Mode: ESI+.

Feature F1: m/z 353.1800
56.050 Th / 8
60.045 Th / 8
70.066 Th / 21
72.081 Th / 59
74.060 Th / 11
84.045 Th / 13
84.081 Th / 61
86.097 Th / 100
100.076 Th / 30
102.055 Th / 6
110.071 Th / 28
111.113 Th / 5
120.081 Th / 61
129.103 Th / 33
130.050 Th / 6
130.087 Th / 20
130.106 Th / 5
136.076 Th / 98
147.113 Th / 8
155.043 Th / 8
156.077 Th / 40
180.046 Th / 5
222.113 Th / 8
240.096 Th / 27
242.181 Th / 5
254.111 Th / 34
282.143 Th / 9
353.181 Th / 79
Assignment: Low-mass fragments fit 156.077 C6H10N3O2+, 147.113 C6H15N2O2+, 136.076 C8H10NO+, 130.087 C6H12NO2+, 130.050 C5H8NO3+, 129.103 C6H13N2O+, 120.081 C8H10N+, 110.071 C5H8N3+, 102.055 C4H8NO2+, 100.076 C5H10NO+, 86.097 C5H12N+, 84.081 C5H10N+, 84.045 C4H6NO+, 74.060 C3H8NO+, 72.081 C4H10N+, 70.066 C4H8N+, 60.045 C2H6NO+, 56.050 C3H6N+. Possible markers: 136.076 (tyrosine immonium), 120.081 (phenylalanine immonium), 110.071 (histidine immonium). RT = 0.7 min

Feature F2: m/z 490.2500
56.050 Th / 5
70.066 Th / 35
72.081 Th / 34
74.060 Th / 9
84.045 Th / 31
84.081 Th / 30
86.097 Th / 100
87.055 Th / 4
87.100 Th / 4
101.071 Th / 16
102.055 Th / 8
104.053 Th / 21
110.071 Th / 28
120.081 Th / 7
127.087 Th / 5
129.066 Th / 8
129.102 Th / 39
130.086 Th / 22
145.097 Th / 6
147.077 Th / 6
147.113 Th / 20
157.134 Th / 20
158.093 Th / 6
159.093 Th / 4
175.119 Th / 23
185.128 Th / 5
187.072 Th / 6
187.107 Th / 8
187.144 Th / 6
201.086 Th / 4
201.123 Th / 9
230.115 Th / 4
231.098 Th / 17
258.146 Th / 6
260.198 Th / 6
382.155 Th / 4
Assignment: Ion formula probably C20H36N5O9+. A better scan would help confirm this. RT = 0.6 min.
Peaks: 56.050 = C3H6N+ | 70.066 = C4H8N+ | 72.081 = C4H10N+ | 74.060 = C3H8NO+ | 84.045 = C4H6NO+ | 84.081 = C5H10N+ | 86.097 = C5H12N+ | 87.055 = C3H7N2O+ | 101.071 = C4H9N2O+ | 102.055 = C4H8NO2+ | 110.071 = C5H8N3+ | 120.081 = C8H10N+ | 127.087 = C6H11N2O+ | 129.066 = C5H9N2O2+ | 129.102 = C6H13N2O+ | 130.086 = C6H12NO2+ | 145.097 = C6H13N2O2+ | 147.077 = C5H11N2O3+ | 147.113 = C6H15N2O2+ | 157.134 = C8H17N2O+ | 158.093 = C6H12N3O2+ | 175.119 = C6H15N4O2+ | 185.128 = C9H17N2O2+ | 187.072 = C7H11N2O4+ | 187.107 = C8H15N2O3+ | 187.144 = C9H19N2O2+ | 231.098 = C9H15N2O5+ | 258.146 = C11H20N3O4+ | 260.198 = C12H26N3O3+

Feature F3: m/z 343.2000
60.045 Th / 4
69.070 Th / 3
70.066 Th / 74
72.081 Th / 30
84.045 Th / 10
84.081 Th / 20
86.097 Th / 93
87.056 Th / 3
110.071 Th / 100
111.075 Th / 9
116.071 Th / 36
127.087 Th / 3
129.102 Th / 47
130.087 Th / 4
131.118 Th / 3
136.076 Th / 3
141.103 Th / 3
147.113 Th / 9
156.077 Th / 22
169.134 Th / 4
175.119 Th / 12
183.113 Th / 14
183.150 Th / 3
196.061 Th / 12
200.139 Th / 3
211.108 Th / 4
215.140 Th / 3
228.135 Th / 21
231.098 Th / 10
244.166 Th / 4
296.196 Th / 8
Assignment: Low-mass fragments fit 147.113 C6H15N2O2+, 129.102 C6H13N2O+, 116.071 C5H10NO2+, 110.071 C5H8N3+, 86.097 C5H12N+, 84.081 C5H10N+, 84.045 C4H6NO+, 72.081 C4H10N+, 70.066 C4H8N+. Possible markers: 110.071 (histidine immonium), 86.097 (leucine or isoleucine immonium), 84.081 (lysine or pipecolate immonium). RT = 0.6 min

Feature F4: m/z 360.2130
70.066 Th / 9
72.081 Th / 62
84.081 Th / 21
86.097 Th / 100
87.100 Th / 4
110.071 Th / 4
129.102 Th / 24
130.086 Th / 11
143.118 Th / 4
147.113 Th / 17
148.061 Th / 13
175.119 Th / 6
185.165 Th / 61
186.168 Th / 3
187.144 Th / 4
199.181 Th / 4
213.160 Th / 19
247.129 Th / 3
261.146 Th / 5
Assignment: [M+H]+ of C16H29N3O6; a weak lead is Leu-Val-Glu, CC(C)CC(N)C(=O)NC(C(=O)NC(CCC(=O)O)C(=O)O)C(C)C or something close to it. RT = 0.7 min.
Peaks: 70.066 = C4H8N+ | 72.081 = C4H10N+ | 84.081 = C5H10N+ | 86.097 = C5H12N+ | 129.102 = C6H13N2O+ | 130.086 = C6H12NO2+ | 143.118 = C7H15N2O+ | 147.113 = C6H15N2O2+ | 148.061 = C5H10NO4+ | 185.165 = C10H21N2O+ | 213.160 = C11H21N2O2+
Structure candidates for C16H29N3O6 [M+H]+, most likely first: Leu-Val-Glu, CC(C)CC(N)C(=O)NC(C(=O)NC(CCC(=O)O)C(=O)O)C(C)C: 0.08 | Val-Leu-Glu, CC(C)CC(NC(=O)C(N)C(C)C)C(=O)NC(CCC(=O)O)C(=O)O: 0.06 | not listed: 0.86

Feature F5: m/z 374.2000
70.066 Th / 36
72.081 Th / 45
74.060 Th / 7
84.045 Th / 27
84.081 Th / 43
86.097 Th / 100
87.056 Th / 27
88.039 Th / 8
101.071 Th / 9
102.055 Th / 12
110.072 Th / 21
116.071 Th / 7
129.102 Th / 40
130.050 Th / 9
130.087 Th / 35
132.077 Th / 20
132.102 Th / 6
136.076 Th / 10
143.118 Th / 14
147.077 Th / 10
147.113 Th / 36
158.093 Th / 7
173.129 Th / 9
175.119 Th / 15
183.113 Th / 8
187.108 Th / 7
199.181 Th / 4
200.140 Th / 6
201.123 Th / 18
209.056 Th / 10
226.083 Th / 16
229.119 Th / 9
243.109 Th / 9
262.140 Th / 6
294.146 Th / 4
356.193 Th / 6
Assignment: Low-mass fragments fit 173.129 C8H17N2O2+, 158.093 C6H12N3O2+, 147.113 C6H15N2O2+, 147.077 C5H11N2O3+, 143.118 C7H15N2O+, 136.076 C8H10NO+, 130.087 C6H12NO2+, 130.050 C5H8NO3+, 129.102 C6H13N2O+, 116.071 C5H10NO2+, 110.072 C5H8N3+, 102.055 C4H8NO2+, 101.071 C4H9N2O+, 88.039 C3H6NO2+, 87.056 C3H7N2O+, 86.097 C5H12N+, 84.081 C5H10N+, 84.045 C4H6NO+, 74.060 C3H8NO+, 72.081 C4H10N+, 70.066 C4H8N+. Possible markers: 110.072 (histidine immonium), 86.097 (leucine or isoleucine immonium), 84.081 (lysine or pipecolate immonium). RT = 0.6 min

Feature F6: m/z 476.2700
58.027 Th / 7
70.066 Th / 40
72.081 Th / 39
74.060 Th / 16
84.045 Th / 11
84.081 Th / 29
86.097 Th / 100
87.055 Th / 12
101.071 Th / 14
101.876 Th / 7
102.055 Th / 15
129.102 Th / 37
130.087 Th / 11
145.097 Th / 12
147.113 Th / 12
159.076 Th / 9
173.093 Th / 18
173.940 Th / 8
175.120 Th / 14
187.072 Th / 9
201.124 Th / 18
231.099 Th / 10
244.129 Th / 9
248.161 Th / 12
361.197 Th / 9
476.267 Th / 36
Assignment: Ion formula probably C20H38N5O8+. Another ion of the same compound would help confirm this. RT = 0.7 min.
Peaks: 70.066 = C4H8N+ | 72.081 = C4H10N+ | 74.060 = C3H8NO+ | 84.045 = C4H6NO+ | 84.081 = C5H10N+ | 86.097 = C5H12N+ | 87.055 = C3H7N2O+ | 101.071 = C4H9N2O+ | 102.055 = C4H8NO2+ | 129.102 = C6H13N2O+ | 130.087 = C6H12NO2+ | 145.097 = C6H13N2O2+ | 147.113 = C6H15N2O2+ | 159.076 = C6H11N2O3+ | 173.093 = C7H13N2O3+ | 175.120 = C6H15N4O2+ | 187.072 = C7H11N2O4+ | 201.124 = C9H17N2O3+ | 231.099 = C9H15N2O5+ | 244.129 = C10H18N3O4+ | 248.161 = C10H22N3O4+ | 361.197 = C16H29N2O7+ | 476.267 = C20H38N5O8+ precursor

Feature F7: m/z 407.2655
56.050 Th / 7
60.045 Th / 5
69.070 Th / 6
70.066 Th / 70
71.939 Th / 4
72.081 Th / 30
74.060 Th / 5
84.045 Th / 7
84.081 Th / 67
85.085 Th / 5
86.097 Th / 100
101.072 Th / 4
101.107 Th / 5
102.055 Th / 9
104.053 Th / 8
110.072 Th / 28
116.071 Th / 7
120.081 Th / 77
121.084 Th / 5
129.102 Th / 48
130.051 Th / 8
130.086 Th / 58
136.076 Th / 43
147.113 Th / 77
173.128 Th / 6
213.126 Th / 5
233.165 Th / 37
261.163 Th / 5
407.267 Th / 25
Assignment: [M+H]+ of C21H34N4O4; a weak lead is FIK, CCC(C)C(NC(=O)C(N)Cc1ccccc1)C(=O)NC(CCCCN)C(=O)O or something close to it. RT = 0.6 min.
Peaks: 56.050 = C3H6N+ | 60.045 = C2H6NO+ | 69.070 = C5H9+ | 70.066 = C4H8N+ | 72.081 = C4H10N+ | 74.060 = C3H8NO+ | 84.045 = C4H6NO+ | 84.081 = C5H10N+ | 86.097 = C5H12N+ | 101.072 = C4H9N2O+ | 101.107 = C5H13N2+ | 102.055 = C4H8NO2+ | 110.072 = C5H8N3+ | 116.071 = C5H10NO2+ | 120.081 = C8H10N+ | 129.102 = C6H13N2O+ | 130.051 = C5H8NO3+ | 130.086 = C6H12NO2+ | 136.076 = C8H10NO+ | 147.113 = C6H15N2O2+ | 173.128 = C8H17N2O2+ | 233.165 = C14H21N2O+ | 407.267 = C21H35N4O4+ precursor
Structure candidates for C21H34N4O4 [M+H]+, most likely first: phenylalanylleucyllysine, CC(C)CC(NC(=O)C(N)Cc1ccccc1)C(=O)NC(CCCCN)C(=O)O: 0.19 | FIK, CCC(C)C(NC(=O)C(N)Cc1ccccc1)C(=O)NC(CCCCN)C(=O)O: 0.13 | leucylphenylalanyllysine, CC(C)CC(N)C(=O)NC(Cc1ccccc1)C(=O)NC(CCCCN)C(=O)O: 0.03 | not listed: 0.65

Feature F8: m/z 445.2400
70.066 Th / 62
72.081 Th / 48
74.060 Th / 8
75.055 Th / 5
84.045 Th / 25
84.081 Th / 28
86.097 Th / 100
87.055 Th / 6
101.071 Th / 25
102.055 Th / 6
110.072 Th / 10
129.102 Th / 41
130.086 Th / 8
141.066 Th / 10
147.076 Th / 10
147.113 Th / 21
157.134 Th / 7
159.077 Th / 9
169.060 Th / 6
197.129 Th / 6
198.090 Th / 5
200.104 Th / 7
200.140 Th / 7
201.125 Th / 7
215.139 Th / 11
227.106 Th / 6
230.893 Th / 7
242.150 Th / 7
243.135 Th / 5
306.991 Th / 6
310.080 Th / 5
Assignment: Low-mass fragments fit 157.134 C8H17N2O+, 147.113 C6H15N2O2+, 147.076 C5H11N2O3+, 141.066 C6H9N2O2+, 129.102 C6H13N2O+, 110.072 C5H8N3+, 102.055 C4H8NO2+, 101.071 C4H9N2O+, 87.055 C3H7N2O+, 86.097 C5H12N+, 84.081 C5H10N+, 84.045 C4H6NO+, 74.060 C3H8NO+, 72.081 C4H10N+, 70.066 C4H8N+. Possible markers: 86.097 (leucine or isoleucine immonium), 84.081 (lysine or pipecolate immonium), 84.045 (glutamate or glutamine fragment). RT = 0.7 min

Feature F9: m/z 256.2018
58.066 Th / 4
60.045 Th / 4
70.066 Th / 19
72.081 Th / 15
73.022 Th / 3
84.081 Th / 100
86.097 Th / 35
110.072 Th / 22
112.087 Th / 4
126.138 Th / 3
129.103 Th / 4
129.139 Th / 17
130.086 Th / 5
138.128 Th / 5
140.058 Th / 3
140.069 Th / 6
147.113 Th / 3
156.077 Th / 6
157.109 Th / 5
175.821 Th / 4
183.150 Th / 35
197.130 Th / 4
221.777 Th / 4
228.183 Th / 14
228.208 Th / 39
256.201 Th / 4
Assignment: Ion formula probably C13H26N3O2+. RT = 0.7 min.
Peaks: 58.066 = C3H8N+ | 60.045 = C2H6NO+ | 70.066 = C4H8N+ | 72.081 = C4H10N+ | 84.081 = C5H10N+ | 86.097 = C5H12N+ | 110.072 = C5H8N3+ | 112.087 = C5H10N3+ | 129.103 = C6H13N2O+ | 129.139 = C7H17N2+ | 130.086 = C6H12NO2+ | 138.128 = C9H16N+ | 156.077 = C6H10N3O2+ | 183.150 = C10H19N2O+ (loss of C3H7NO) | 228.208 = C12H26N3O+ (loss of CO) | 256.201 = C13H26N3O2+ precursor

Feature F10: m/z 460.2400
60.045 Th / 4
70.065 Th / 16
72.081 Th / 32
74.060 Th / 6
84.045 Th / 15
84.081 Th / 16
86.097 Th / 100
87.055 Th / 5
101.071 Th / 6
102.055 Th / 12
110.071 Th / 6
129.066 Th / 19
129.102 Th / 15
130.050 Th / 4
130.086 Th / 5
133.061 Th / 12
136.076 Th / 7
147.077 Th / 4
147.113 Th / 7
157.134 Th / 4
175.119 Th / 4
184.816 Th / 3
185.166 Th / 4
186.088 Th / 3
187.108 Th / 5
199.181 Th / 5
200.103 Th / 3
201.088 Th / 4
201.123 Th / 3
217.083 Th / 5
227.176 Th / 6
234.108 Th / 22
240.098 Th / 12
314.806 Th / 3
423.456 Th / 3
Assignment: C19H34N5O8+; most likely C19H33N5O8 as [M+H]+. No structure assigned. RT = 0.7 min.
Peaks: 70.065 = C4H8N+ | 72.081 = C4H10N+ | 74.060 = C3H8NO+ | 84.045 = C4H6NO+ | 84.081 = C5H10N+ | 86.097 = C5H12N+ | 87.055 = C3H7N2O+ | 101.071 = C4H9N2O+ | 102.055 = C4H8NO2+ | 110.071 = C5H8N3+ | 129.066 = C5H9N2O2+ | 129.102 = C6H13N2O+ | 130.050 = C5H8NO3+ | 130.086 = C6H12NO2+ | 133.061 = C4H9N2O3+ | 136.076 = C8H10NO+ | 147.077 = C5H11N2O3+ | 147.113 = C6H15N2O2+ | 157.134 = C8H17N2O+ | 175.119 = C6H15N4O2+ | 185.166 = C10H21N2O+ | 187.108 = C8H15N2O3+ | 199.181 = C11H23N2O+ | 217.083 = C8H13N2O5+ | 227.176 = C12H23N2O2+ | 240.098 = C10H14N3O4+

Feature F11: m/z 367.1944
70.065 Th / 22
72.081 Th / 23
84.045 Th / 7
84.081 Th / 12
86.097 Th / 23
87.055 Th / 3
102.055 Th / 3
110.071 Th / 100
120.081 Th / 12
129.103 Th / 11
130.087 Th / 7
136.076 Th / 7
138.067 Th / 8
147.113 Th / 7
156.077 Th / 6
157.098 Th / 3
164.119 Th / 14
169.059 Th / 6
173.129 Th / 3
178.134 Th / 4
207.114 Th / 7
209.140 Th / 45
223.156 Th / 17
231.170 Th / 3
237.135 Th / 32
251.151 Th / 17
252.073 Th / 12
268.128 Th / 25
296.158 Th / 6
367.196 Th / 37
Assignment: Ion formula probably C15H28N4NaO5+. Another ion of the same compound would help confirm this. RT = 0.6 min.
Peaks: 70.065 = C4H8N+ | 72.081 = C4H10N+ | 84.045 = C4H6NO+ | 84.081 = C5H10N+ | 86.097 = C5H12N+ | 110.071 = C5H8N3+ | 120.081 = C8H10N+ | 129.103 = C6H13N2O+ | 130.087 = C6H12NO2+ | 136.076 = C8H10NO+ | 138.067 = C6H8N3O+ | 147.113 = C6H15N2O2+ | 156.077 = C6H10N3O2+ | 164.119 = C9H14N3+ | 169.059 = C5H10N2NaO3+ | 207.114 = C11H15N2O2+ | 209.140 = C10H17N4O+ | 223.156 = C11H19N4O+ | 237.135 = C11H17N4O2+ | 251.151 = C12H19N4O2+ | 268.128 = C10H19N3NaO4+ (loss of C5H9NO) | 296.158 = C12H23N3NaO4+ (loss of C3H5NO) | 367.196 = C15H28N4NaO5+ precursor

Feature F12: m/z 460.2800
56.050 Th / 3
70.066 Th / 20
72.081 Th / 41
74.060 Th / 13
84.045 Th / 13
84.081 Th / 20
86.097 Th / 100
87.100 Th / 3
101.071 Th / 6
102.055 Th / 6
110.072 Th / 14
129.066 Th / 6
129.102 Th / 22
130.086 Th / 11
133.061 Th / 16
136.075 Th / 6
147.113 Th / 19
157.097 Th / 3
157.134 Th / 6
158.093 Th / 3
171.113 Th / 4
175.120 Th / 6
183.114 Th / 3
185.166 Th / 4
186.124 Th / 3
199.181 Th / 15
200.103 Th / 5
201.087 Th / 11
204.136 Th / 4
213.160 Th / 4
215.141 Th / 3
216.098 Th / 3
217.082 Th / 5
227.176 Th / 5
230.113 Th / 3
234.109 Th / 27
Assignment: Low-mass fragments fit 157.134 C8H17N2O+, 147.113 C6H15N2O2+, 130.086 C6H12NO2+, 129.102 C6H13N2O+, 129.066 C5H9N2O2+, 110.072 C5H8N3+, 102.055 C4H8NO2+, 101.071 C4H9N2O+, 86.097 C5H12N+, 84.081 C5H10N+, 84.045 C4H6NO+, 74.060 C3H8NO+, 72.081 C4H10N+, 70.066 C4H8N+. Possible markers: 86.097 (leucine or isoleucine immonium), 84.081 (lysine or pipecolate immonium), 70.066 (proline immonium). Tentative formulas, best first: C25H38N3O5+ (score 0.29, explains 97%). RT = 0.7 min

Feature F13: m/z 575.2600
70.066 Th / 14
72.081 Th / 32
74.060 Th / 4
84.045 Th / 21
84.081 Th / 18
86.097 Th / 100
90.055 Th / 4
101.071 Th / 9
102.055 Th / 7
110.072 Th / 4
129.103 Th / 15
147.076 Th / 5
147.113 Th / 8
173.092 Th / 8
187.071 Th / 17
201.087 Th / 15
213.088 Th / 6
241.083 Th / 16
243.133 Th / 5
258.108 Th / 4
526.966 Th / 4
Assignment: Low-mass fragments fit 173.092 C7H13N2O3+, 147.113 C6H15N2O2+, 129.103 C6H13N2O+, 102.055 C4H8NO2+, 101.071 C4H9N2O+, 86.097 C5H12N+, 84.081 C5H10N+, 84.045 C4H6NO+, 72.081 C4H10N+, 70.066 C4H8N+. Possible markers: 86.097 (leucine or isoleucine immonium), 84.081 (lysine or pipecolate immonium), 84.045 (glutamate or glutamine fragment). RT = 0.6 min

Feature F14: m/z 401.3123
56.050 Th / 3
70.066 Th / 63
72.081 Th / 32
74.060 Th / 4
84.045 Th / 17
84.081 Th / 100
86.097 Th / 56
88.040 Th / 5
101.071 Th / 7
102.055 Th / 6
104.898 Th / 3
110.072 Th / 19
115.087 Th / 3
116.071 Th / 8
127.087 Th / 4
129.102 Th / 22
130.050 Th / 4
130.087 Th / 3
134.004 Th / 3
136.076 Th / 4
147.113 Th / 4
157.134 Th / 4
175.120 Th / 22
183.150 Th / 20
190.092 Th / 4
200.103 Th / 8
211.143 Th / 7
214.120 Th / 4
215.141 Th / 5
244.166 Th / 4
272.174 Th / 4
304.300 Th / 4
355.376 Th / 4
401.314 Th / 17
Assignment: Ion formula probably C20H41N4O4+. RT = 0.7 min.
Peaks: 70.066 = C4H8N+ | 72.081 = C4H10N+ | 74.060 = C3H8NO+ | 84.045 = C4H6NO+ | 84.081 = C5H10N+ | 86.097 = C5H12N+ | 88.040 = C3H6NO2+ | 101.071 = C4H9N2O+ | 102.055 = C4H8NO2+ | 110.072 = C5H8N3+ | 116.071 = C5H10NO2+ | 129.102 = C6H13N2O+ | 157.134 = C8H17N2O+ | 175.120 = C6H15N4O2+ | 183.150 = C10H19N2O+ | 200.103 = C8H14N3O3+ | 214.120 = C9H16N3O3+ | 244.166 = C11H22N3O3+ | 401.314 = C20H41N4O4+ precursor

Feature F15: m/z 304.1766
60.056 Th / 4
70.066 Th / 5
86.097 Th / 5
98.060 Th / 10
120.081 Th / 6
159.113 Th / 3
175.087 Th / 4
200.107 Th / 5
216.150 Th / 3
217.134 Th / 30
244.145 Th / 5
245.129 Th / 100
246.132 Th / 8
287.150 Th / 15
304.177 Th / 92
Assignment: [M+H]+ of C15H21N5O2; probably N=C(N)NCCCC1NC(=O)C(Cc2ccccc2)NC1=O or a near isomer. Likely class: Carboxylic acids and derivatives. RT = 0.7 min.
Peaks: 70.066 = C4H8N+ | 86.097 = C5H12N+ | 98.060 = C5H8NO+ | 120.081 = C8H10N+ | 200.107 = C13H14NO+ | 217.134 = C13H17N2O+ (loss of C2H5N3O) | 244.145 = C14H18N3O+ (loss of CH4N2O) | 245.129 = C14H17N2O2+ (loss of CH5N3) | 287.150 = C15H19N4O2+ (loss of NH3) | 304.177 = C15H22N5O2+ precursor
Structure candidates for C15H21N5O2 [M+H]+, most likely first: N=C(N)NCCCC1NC(=O)C(Cc2ccccc2)NC1=O: 0.76 | not listed: 0.24

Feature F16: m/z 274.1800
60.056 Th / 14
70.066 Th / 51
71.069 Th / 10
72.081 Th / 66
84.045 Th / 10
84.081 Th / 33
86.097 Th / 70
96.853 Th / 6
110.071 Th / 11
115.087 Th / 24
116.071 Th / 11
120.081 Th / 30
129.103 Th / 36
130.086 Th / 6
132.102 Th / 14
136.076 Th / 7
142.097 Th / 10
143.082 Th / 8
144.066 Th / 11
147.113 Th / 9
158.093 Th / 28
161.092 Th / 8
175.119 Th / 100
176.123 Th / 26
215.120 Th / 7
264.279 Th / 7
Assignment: Low-mass fragments fit 136.076 C8H10NO+, 132.102 C6H14NO2+, 130.086 C6H12NO2+, 120.081 C8H10N+, 116.071 C5H10NO2+, 110.071 C5H8N3+, 86.097 C5H12N+, 84.081 C5H10N+, 84.045 C4H6NO+, 72.081 C4H10N+, 70.066 C4H8N+. Possible markers: 120.081 (phenylalanine immonium), 86.097 (leucine or isoleucine immonium), 84.081 (lysine or pipecolate immonium). RT = 0.8 min

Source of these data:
Species: Mus musculus
MS platform: Q Exactive
Study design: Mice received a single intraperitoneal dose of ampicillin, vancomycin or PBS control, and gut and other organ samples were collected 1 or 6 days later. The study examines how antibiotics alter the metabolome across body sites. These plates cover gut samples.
Material: caecum
Extract: methanol-water (1:1)
Method: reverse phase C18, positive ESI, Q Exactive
Data set: ABX 3D Mouse Plates 1-16
Tags: 3DMouse
